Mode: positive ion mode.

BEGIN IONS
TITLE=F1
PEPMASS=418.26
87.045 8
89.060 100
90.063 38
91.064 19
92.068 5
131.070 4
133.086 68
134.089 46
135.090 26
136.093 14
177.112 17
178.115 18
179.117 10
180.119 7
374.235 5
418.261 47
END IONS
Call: By mass alone: 89.060 C4H9O2+, 87.045 C4H7O2+. It comes off at 3.0 min.

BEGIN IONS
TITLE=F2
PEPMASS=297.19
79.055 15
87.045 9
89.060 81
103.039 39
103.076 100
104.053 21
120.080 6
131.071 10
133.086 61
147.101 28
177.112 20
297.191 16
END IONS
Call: By mass alone: 120.080 C8H10N+, 103.076 C5H11O2+, 89.060 C4H9O2+, 87.045 C4H7O2+, 79.055 C6H7+. It comes off at 3.0 min.

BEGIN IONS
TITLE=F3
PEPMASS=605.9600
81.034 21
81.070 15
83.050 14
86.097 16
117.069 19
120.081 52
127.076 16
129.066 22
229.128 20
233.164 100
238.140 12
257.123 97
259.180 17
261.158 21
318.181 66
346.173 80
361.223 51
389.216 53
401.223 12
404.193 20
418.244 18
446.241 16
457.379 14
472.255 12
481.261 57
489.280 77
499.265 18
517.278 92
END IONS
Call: By mass alone: 127.076 C7H11O2+, 120.081 C8H10N+, 117.069 C9H9+, 86.097 C5H12N+, 83.050 C5H7O+, 81.070 C6H9+, 81.034 C5H5O+. It comes off at 2.9 min.

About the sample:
Species: Homo sapiens
Instrument: Q Exactive
Material: feces
Method: Q Exactive
Study: AMG SeedGrant
Accession: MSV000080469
